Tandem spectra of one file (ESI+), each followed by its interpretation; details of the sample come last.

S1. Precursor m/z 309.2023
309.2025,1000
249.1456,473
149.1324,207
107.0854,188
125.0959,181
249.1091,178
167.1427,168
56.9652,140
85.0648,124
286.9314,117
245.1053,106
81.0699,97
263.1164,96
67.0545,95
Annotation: By mass alone: 167.1427 C11H19O+, 125.0959 C8H13O+, 107.0854 C8H11+, 85.0648 C5H9O+, 81.0699 C6H9+, 67.0545 C5H7+. Formula: undetermined. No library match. tR 290 s.

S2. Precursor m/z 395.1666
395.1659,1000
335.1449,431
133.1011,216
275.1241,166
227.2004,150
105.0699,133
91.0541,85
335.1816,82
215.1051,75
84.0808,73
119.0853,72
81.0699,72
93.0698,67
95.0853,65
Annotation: Neutral losses: C2H4O2 to 335.1449, C6H12O6 to 215.1051. By mass alone: 119.0853 C9H11+, 105.0699 C8H9+, 95.0853 C7H11+, 93.0698 C7H9+, 91.0541 C7H7+, 84.0808 C5H10N+, 81.0699 C6H9+. Often a marker: 91.0541 (benzyl or tropylium), 84.0808 (lysine or pipecolate immonium); isomers are possible. Tentative formulas, best first: C15H27N2O10+ (score 0.10, explains 95%). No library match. tR 291 s.

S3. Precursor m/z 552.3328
89.0596,1000
133.0858,535
552.3281,329 C33H46NO6+ (precursor)
73.0285,320 C3H5O2+
87.0440,251 C4H7O2+
177.1120,224
95.0854,197 C7H11+
430.2119,177
506.3259,171 C32H44NO4+ (CH2O2 lost)
474.1991,146
81.0699,133 C6H9+
93.0698,132 C7H9+
67.0545,119 C5H7+
102.0672,119
Annotation: Likely formula C33H45NO6 ([M+H]+, ion C33H46NO6+). A better scan would help confirm this. Estimated probability 0.72. tR 284 s.
Candidates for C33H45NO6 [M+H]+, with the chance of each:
- CC(CCC(=O)NC(Cc1ccccc1)C(=O)O)C1CCC2C3C(=O)CC4CC(O)CCC4(C)C3CC(=O)C12C (in silico), p=0.14
- not listed, p=0.86

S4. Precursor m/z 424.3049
353.2472,1000 C24H33O2+ (H9NO3 lost)
389.2682,789 C24H37O4+ (H2O + NH3 lost)
371.2578,541 C24H35O3+ (2 H2O + NH3 lost)
335.2361,414 C24H31O+ (H11NO4 lost)
407.2786,188 C24H39O5+ (NH3 lost)
157.1010,173 C12H13+
159.1165,108 C12H15+
95.0869,107
354.2507,94
317.2255,91
365.1932,90
211.1480,89 C16H19+
147.1166,84 C11H15+
121.1027,82
Annotation: [M+NH4]+ of C24H38O5; probably CC(CCC(=O)O)C1CCC2C3C(=O)C(O)C4CC(O)CCC4(C)C3CCC12C or a near isomer. Likely class: Steroids and steroid derivatives. Estimated probability 0.74. tR 288 s.
Candidates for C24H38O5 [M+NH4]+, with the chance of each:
- CC(CCC(=O)O)C1CCC2C3C(=O)C(O)C4CC(O)CCC4(C)C3CCC12C, p=0.14
- not listed, p=0.86

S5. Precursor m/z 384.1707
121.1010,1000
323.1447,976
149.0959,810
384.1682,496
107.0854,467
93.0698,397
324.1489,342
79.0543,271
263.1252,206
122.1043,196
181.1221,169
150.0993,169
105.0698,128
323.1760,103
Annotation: Likely formula C17H28O8 ([M+Na]+, ion C17H28NaO8+). What was isolated is the M+1 isotope of that ion. Estimated probability 0.74. tR 290 s.

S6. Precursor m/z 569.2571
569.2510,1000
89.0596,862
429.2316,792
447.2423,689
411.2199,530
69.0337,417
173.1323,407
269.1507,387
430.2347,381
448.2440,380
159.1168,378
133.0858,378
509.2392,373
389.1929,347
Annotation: Neutral losses: C6H12O6 to 389.1929. By mass alone: 173.1323 C13H17+, 159.1168 C12H15+, 89.0596 C4H9O2+, 69.0337 C4H5O+. Often a marker: 89.0596 (polyethylene glycol unit); isomers are possible. Formula: undetermined. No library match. tR 290 s.

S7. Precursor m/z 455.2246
455.2243,1000 C21H36NaO9+ (precursor)
85.0648,702 C5H9O+
395.2042,622 C19H32NaO7+ (C2H4O2 lost)
133.1010,348
335.1820,296 C17H28NaO5+
95.0854,237 C7H11+
119.0854,224 C9H11+
105.0697,220 C8H9+
175.1478,192 C13H19+
81.0699,188 C6H9+
71.0493,188 C4H7O+
91.0541,186 C7H7+
107.0854,173 C8H11+
275.1611,171 C15H24NaO3+
Annotation: Likely formula C21H36O9 ([M+Na]+, ion C21H36NaO9+). Estimated probability 0.78. tR 283 s.

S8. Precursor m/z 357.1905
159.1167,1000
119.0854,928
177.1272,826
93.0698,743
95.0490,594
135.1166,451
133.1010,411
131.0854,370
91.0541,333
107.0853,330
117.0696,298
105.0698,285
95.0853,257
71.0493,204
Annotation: Neutral losses: C6H12O6 to 177.1272. By mass alone: 159.1167 C12H15+, 135.1166 C10H15+, 131.0854 C10H11+, 119.0854 C9H11+, 117.0696 C9H9+, 107.0853 C8H11+, 105.0698 C8H9+, 95.0853 C7H11+, 95.0490 C6H7O+, 93.0698 C7H9+, 91.0541 C7H7+, 71.0493 C4H7O+. Often a marker: 91.0541 (benzyl or tropylium); isomers are possible. Formula: undetermined. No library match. tR 282 s.

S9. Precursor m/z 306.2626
306.2628,1000 C16H36NO4+ (precursor)
214.2163,335 C13H28NO+ (C3H8O3 lost)
258.2421,108 C15H32NO2+ (CH4O2 lost)
88.0756,73 C4H10NO+
86.0600,51 C4H8NO+
58.0655,41 C3H8N+
95.0854,41 C7H11+
166.1072,40 C6H16NO4+
261.0641,37
243.0536,33
104.0705,29 C4H10NO2+
74.0602,28 C3H8NO+
169.1221,28
81.0699,24 C6H9+
Annotation: Ion formula probably C16H36NO4+. A better scan would help confirm this. Estimated probability 0.69. tR 293 s.
Candidates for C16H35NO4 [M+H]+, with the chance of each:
- 3-[decyl(2,3-dihydroxypropyl)amino]propane-1,2-diol, CCCCCCCCCCN(CC(O)CO)CC(O)CO, p=0.06
- CCCCCCCCCC[N+]([O-])(CCO)CCOCCO (in silico), p=0.04
- not listed, p=0.90

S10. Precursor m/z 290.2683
153.1273,1000 C10H17O+
290.2682,857 C16H36NO3+ (precursor)
228.2319,450 C14H30NO+ (C2H6O2 lost)
69.0701,277 C5H9+
184.1696,221
135.1167,213 C10H15+
95.0855,175 C7H11+
109.1011,152 C8H13+
81.0700,121 C6H9+
213.1484,96
107.0856,81 C8H11+
88.0757,80 C4H10NO+
93.0698,79 C7H9+
111.1168,69 C8H15+
Annotation: Likely formula C16H35NO3 ([M+H]+, ion C16H36NO3+). A better scan would help confirm this. Estimated probability 0.73. tR 285 s.
Candidates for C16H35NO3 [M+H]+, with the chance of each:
- N,N-bis(2-hydroxyethyl)dodecan-1-amine oxide, CCCCCCCCCCCC[N+]([O-])(CCO)CCO, p=0.19
- 2-[decyl-[2-(2-hydroxyethoxy)ethyl]amino]ethanol, CCCCCCCCCCN(CCO)CCOCCO, p=0.17
- 1-[bis(2-hydroxyethyl)amino]dodecan-2-ol, CCCCCCCCCCC(O)CN(CCO)CCO, p=0.04
- not listed, p=0.60

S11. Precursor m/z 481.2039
481.2028,1000 C22H34NaO10+ (precursor)
421.1823,646 C20H30NaO8+ (C2H4O2 lost)
159.1166,451 C12H15+
361.1618,284 C18H26NaO6+
119.0854,259 C9H11+
81.0699,255 C6H9+
89.0597,223 C4H9O2+
93.0698,202 C7H9+
301.1407,202 C16H22NaO4+
131.0851,188 C10H11+
219.1383,178 C14H19O2+
95.0854,165 C7H11+
183.1167,151 C14H15+
69.0338,148 C4H5O+
Annotation: Likely formula C22H34O10 ([M+Na]+, ion C22H34NaO10+). Estimated probability 0.82. tR 287 s.

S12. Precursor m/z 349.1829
349.1829,1000 C14H30NaO8+ (precursor)
113.0595,587 C6H9O2+
114.0629,63
151.1115,55 C10H15O+
225.1846,28
81.0698,27 C6H9+
69.0337,26 C4H5O+
121.1007,26 C9H13+
183.1745,25 C12H23O+
95.0853,24 C7H11+
109.1010,24 C8H13+
93.0697,23
83.0492,21
86.0964,21
Annotation: [M+Na]+ of C14H30O8, probably heptaethylene glycol, OCCOCCOCCOCCOCCOCCOCCO. Likely class: Organooxygen compounds. This ion alone may not settle the call. Estimated probability 0.85. tR 284 s.

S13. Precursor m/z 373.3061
177.1272,1000 C12H17O+
237.1481,660
159.1167,425 C12H15+
355.2604,386
93.0698,365 C7H9+
133.1010,310
119.0854,296 C9H11+
135.1166,293 C10H15+
111.0803,285 C7H11O+
107.0854,276 C8H11+
95.0854,267 C7H11+
81.0699,242 C6H9+
105.0697,240 C8H9+
84.0807,197 C5H10N+
Annotation: Ion formula probably C20H41N2O4+. A better scan would help confirm this. Estimated probability 0.61. tR 291 s.

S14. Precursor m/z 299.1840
121.1010,1000 C9H13+
161.1323,873 C12H17+
133.1010,373
93.0698,359 C7H9+
105.0697,356 C8H9+
119.0854,274 C9H11+
79.0543,233 C6H7+
81.0699,212 C6H9+
95.0854,164 C7H11+
179.1429,157 C12H19O+
109.1010,153 C8H13+
107.0854,111 C8H11+
125.0960,110 C8H13O+
123.0802,103 C8H11O+
Annotation: Likely formula C16H26O5 ([M+H]+, ion C16H27O5+). Estimated probability 0.75. tR 290 s.

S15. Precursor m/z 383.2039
196.1329,1000
383.2031,668 C18H32NaO7+ (precursor)
323.1817,398 C16H28NaO5+ (C2H4O2 lost)
323.1452,361 C15H24NaO6+ (C3H8O lost)
121.1010,289 C9H13+
71.0493,204 C4H7O+
93.0698,181 C7H9+
263.1606,174 C14H24NaO3+
149.0959,164 C10H13O+
81.0699,146 C6H9+
107.0854,145 C8H11+
95.0853,109 C7H11+
322.1705,105
263.1251,98 C13H20NaO4+
Annotation: Likely formula C18H32O7 ([M+Na]+, ion C18H32NaO7+). A better scan would help confirm this. Estimated probability 0.85. tR 283 s.

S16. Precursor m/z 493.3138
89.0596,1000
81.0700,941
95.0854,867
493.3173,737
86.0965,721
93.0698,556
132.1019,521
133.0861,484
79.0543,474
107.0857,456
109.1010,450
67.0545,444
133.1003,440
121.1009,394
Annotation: By mass alone: 132.1019 C6H14NO2+, 121.1009 C9H13+, 109.1010 C8H13+, 107.0857 C8H11+, 95.0854 C7H11+, 93.0698 C7H9+, 89.0596 C4H9O2+, 86.0965 C5H12N+, 81.0700 C6H9+, 79.0543 C6H7+, 67.0545 C5H7+. Often a marker: 89.0596 (polyethylene glycol unit), 86.0965 (leucine or isoleucine immonium); isomers are possible. Formula: undetermined. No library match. tR 287 s.

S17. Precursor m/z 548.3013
89.0597,1000
133.0858,487
87.0441,321 C4H7O2+
121.0646,261 C8H9O+
95.0855,217 C7H11+
93.0698,214 C7H9+
81.0699,204 C6H9+
177.1126,197
84.0807,160 C5H10N+
73.0285,156 C3H5O2+
67.0545,144 C5H7+
119.0855,144 C9H11+
85.0283,142 C4H5O2+
447.3457,141
Annotation: Ion formula probably C30H46NO6S+. A better scan would help confirm this. Estimated probability 0.85. tR 286 s.

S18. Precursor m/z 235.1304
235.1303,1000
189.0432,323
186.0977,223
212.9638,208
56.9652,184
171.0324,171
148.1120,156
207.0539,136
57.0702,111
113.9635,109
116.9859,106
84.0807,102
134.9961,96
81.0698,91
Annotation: By mass alone: 84.0807 C5H10N+, 81.0698 C6H9+, 57.0702 C4H9+. Often a marker: 84.0807 (lysine or pipecolate immonium); isomers are possible. Formula: undetermined. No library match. tR 281 s.

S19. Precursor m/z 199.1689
125.0024,1000
163.1480,723 C12H19+ (2 H2O lost)
83.0855,723 C6H11+
97.1011,514 C7H13+
81.0699,485 C6H9+
107.0854,473 C8H11+ (C4H12O2 lost)
106.9918,449
158.0027,435
69.0701,403 C5H9+
121.1010,349 C9H13+ (C3H10O2 lost)
55.0546,342 C4H7+
95.0854,305 C7H11+
57.0703,292 C4H9+
93.0698,288 C7H9+
Annotation: The ion is C12H23O2+. Estimated probability 1.00. tR 287 s.

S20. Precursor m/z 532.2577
481.2466,1000
463.2359,675 C22H39O8S+ (C3H3NO lost)
89.0597,322 C4H9O2+
133.0858,169
445.2240,136 C22H37O7S+ (C3H5NO2 lost)
509.2411,132
171.1377,121 C10H19O2+
482.2507,116
81.0699,76 C6H9+
95.0854,70 C7H11+
73.0287,68 C3H5O2+
411.2205,67 C22H35O5S+
464.2417,64
87.0440,62 C4H7O2+
Annotation: Ion formula probably C25H42NO9S+. A better scan would help confirm this. Estimated probability 0.72. tR 288 s.

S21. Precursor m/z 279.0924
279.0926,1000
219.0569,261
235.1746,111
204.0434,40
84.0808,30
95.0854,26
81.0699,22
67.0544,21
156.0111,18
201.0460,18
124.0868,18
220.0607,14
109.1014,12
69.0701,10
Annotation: By mass alone: 124.0868 C6H10N3+, 84.0808 C5H10N+, 67.0544 C5H7+. Formula: undetermined. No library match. tR 284 s.

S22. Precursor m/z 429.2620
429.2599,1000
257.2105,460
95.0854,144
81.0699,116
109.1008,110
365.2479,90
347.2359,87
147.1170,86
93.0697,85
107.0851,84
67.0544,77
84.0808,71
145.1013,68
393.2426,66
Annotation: Neutral losses: 2 H2O to 393.2426. By mass alone: 147.1170 C11H15+, 145.1013 C11H13+, 109.1008 C8H13+, 107.0851 C8H11+, 95.0854 C7H11+, 93.0697 C7H9+, 84.0808 C5H10N+, 81.0699 C6H9+, 67.0544 C5H7+. Often a marker: 84.0808 (lysine or pipecolate immonium); isomers are possible. Formula: undetermined. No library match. tR 289 s.

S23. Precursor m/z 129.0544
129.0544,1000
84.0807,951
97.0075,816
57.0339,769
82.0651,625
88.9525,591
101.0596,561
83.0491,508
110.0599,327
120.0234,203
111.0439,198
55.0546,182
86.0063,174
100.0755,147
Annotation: Neutral losses: H2O to 111.0439, CO to 101.0596, CH2O2 to 83.0491, C2H2O3 to 55.0546. By mass alone: 111.0439 C6H7O2+, 101.0596 C5H9O2+, 83.0491 C5H7O+, 57.0339 C3H5O+, 55.0546 C4H7+. Formula: undetermined. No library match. tR 284 s.

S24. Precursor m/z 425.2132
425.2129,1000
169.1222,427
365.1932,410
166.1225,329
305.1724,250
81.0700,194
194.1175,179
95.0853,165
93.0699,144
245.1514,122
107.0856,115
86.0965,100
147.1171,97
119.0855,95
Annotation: Neutral losses: C2H4O2 to 365.1932, C6H12O6 to 245.1514. By mass alone: 169.1222 C10H17O2+, 166.1225 C10H16NO+, 147.1171 C11H15+, 119.0855 C9H11+, 107.0856 C8H11+, 95.0853 C7H11+, 93.0699 C7H9+, 86.0965 C5H12N+, 81.0700 C6H9+. Often a marker: 86.0965 (leucine or isoleucine immonium); isomers are possible. Formula: undetermined. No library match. tR 284 s.

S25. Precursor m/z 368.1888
122.0269,1000 C3H8NO2S+
187.1479,593 C14H19+
131.0854,589 C10H11+
91.0542,521 C7H7+
117.0697,513 C9H9+
145.1010,479 C11H13+
223.1440,469
79.0543,450 C6H7+
155.0813,417
93.0698,393 C7H9+
119.0854,323 C9H11+
81.0699,322 C6H9+
105.0698,318 C8H9+
107.0854,304 C8H11+
Annotation: Likely formula C19H29NO4S ([M+H]+, ion C19H30NO4S+). Estimated probability 0.79. tR 289 s.

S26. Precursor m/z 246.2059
184.1695,1000 C11H22NO+ (C2H6O2 lost)
184.2054,333 C12H26N+ (CH2O3 lost)
86.0963,299
72.0446,144
56.9652,133
88.0756,127
228.2317,103
106.0861,102
95.0854,100 C7H11+
156.1747,98 C10H22N+ (C3H6O3 lost)
70.0652,89
57.0703,86 C4H9+
69.0700,86 C5H9+
218.2115,85 C12H28NO2+ (CO lost)
Annotation: Ion formula probably C13H28NO3+. This ion alone may not settle the call. Estimated probability 0.75. tR 283 s.

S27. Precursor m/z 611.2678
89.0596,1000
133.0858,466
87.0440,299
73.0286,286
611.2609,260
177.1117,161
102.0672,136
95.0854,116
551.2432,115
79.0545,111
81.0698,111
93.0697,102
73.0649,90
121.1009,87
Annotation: Tentative formulas, best first: C30H43O13+ (score 0.74, explains 85%). If right, neutral C30H42O13, [M+H]+. If C30H43O13+: fragment formulas: 177.1117 C8H17O4+, 121.1009 C9H13+, 95.0854 C7H11+, 93.0697 C7H9+, 89.0596 C4H9O2+, 87.0440 C4H7O2+, 81.0698 C6H9+, 79.0545 C6H7+, 73.0649 C4H9O+, 73.0286 C3H5O2+. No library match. tR 288 s.

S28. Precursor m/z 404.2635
191.1066,1000 C12H15O2+
385.2199,1000
81.0699,833 C6H9+
95.0856,829 C7H11+
161.1325,727 C12H17+
93.0697,715 C7H9+
109.1011,645 C8H13+
121.1010,574 C9H13+
147.1166,548 C11H15+
351.2321,513
133.1014,473
107.0852,462 C8H11+
189.1637,439 C14H21+
57.0703,435 C4H9+
Annotation: Ion formula probably C20H38NO7+. Estimated probability 0.56. tR 290 s.

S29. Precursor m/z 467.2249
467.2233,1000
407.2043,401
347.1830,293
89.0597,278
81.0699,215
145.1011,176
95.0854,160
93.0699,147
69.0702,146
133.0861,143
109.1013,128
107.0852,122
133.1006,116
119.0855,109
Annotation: Neutral losses: C2H4O2 to 407.2043. By mass alone: 145.1011 C11H13+, 119.0855 C9H11+, 109.1013 C8H13+, 107.0852 C8H11+, 95.0854 C7H11+, 93.0699 C7H9+, 89.0597 C4H9O2+, 81.0699 C6H9+, 69.0702 C5H9+. Often a marker: 89.0597 (polyethylene glycol unit); isomers are possible. Formula: undetermined. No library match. tR 285 s.

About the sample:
Sample origin: Homo sapiens
Instrument: Q Exactive
Study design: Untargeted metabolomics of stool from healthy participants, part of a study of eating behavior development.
Clinical group: healthy
Method: C18 RP-UHPLC, Q Exactive, positive mode
Material: stool
Extract: ethanol-water (9:1)
Study: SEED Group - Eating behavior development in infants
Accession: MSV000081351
